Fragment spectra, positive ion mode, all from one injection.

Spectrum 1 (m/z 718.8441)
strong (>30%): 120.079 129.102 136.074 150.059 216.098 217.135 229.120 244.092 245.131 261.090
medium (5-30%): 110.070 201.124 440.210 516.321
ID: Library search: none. No formula scored well. It comes off at 5.4 min.

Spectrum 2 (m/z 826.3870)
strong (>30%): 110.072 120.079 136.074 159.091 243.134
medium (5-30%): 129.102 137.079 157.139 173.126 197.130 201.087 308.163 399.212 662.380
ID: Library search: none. No formula scored well. It comes off at 5.7 min.

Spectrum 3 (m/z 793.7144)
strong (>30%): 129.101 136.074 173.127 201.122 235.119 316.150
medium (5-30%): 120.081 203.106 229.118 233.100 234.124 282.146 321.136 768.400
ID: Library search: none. No formula scored well. It comes off at 5.9 min.

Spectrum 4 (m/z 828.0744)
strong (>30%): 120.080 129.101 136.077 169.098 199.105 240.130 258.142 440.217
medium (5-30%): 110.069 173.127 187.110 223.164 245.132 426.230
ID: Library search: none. No formula scored well. It comes off at 6.6 min.

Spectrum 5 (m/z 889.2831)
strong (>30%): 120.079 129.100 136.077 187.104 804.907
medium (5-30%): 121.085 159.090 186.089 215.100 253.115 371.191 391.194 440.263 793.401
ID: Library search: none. No formula scored well. Fragments with one fitting formula: 121.085 C5H13O3+. It comes off at 6.6 min.

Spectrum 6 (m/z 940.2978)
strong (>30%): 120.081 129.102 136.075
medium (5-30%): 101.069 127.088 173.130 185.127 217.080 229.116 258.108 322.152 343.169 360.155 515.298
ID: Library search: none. No formula scored well. Fragments with one fitting formula: 101.069 C4H9N2O+. It comes off at 6.8 min.

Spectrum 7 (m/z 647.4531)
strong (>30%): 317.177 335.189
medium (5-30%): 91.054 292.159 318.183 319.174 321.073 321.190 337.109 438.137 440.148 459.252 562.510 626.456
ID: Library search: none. No formula scored well. Fragments with one fitting formula: 91.054 C7H7+. It comes off at 10.5 min.

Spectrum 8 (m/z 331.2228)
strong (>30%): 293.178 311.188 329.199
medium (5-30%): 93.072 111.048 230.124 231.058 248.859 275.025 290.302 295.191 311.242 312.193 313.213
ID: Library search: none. No formula scored well. Losses from the precursor: H2O to 313.213. It comes off at 10.6 min.

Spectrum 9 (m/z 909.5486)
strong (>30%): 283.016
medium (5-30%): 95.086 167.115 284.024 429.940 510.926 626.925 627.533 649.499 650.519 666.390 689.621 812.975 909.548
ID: Tentatively the lipid PI 38:4 (C47H83O13P, [M+Na]+). Confidence 0.58. It comes off at 12.6 min.
Annotated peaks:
m/z 95.086 C7H11+
m/z 909.548 C47H83NaO13P+ precursor

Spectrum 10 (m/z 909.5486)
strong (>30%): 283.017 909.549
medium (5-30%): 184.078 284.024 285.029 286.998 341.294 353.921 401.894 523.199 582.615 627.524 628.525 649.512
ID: Tentatively the lipid PI 38:4 (C47H83O13P, [M+Na]+). Confidence 0.61. It comes off at 13.2 min.

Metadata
Organism or sample type: Mus musculus
Acquired on: maXis
Preparation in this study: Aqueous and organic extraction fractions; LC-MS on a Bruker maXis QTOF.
Sample: extract: aqueous
Study: Mouse dataset
Repository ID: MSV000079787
